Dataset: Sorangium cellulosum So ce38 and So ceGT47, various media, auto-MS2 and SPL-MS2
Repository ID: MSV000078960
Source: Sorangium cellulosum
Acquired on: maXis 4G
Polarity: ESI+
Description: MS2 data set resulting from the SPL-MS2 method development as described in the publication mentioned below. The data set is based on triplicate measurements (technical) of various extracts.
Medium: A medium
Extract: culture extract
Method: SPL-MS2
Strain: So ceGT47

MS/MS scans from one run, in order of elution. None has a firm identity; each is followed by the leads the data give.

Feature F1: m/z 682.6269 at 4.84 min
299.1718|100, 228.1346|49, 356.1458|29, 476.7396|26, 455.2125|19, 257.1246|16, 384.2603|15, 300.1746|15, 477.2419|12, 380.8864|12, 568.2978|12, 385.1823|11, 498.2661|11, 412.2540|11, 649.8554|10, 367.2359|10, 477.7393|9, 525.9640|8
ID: Candidate ion formulas, none certain: C42H84NO5+ (41% of fragment height).

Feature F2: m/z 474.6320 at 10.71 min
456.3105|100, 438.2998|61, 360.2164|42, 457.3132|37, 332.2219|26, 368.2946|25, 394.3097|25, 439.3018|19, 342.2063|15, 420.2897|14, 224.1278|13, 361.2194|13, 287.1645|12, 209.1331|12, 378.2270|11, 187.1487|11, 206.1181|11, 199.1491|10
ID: No confident match or formula.

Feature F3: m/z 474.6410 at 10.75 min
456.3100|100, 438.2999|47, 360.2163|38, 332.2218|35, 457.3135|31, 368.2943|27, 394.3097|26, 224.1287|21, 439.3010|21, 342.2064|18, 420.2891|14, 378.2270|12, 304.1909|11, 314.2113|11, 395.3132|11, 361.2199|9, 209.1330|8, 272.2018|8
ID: Unassigned.

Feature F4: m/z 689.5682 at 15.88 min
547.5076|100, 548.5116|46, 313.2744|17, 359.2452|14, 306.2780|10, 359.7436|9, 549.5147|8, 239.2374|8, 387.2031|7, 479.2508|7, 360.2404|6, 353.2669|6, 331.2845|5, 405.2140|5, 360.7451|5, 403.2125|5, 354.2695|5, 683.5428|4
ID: Tentative composition C43H77O6+. Confidence 0.53.
Peak formulas, by exact mass: 239.2374 C16H31O+; 313.2744 C19H37O3+; 331.2845 C19H39O4+; 353.2669 C21H37O4+; 359.2452 C19H35O6+; 547.5076 C36H67O3+

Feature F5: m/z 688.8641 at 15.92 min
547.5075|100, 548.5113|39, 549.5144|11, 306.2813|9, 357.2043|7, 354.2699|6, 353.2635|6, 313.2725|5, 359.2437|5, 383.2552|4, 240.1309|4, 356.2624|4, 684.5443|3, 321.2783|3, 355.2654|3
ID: Likely inorganic or metal-containing ion. Confidence 0.80.

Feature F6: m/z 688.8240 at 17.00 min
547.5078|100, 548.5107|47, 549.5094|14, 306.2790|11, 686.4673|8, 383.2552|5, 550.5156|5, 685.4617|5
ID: Likely inorganic or metal-containing ion. Confidence 0.80.
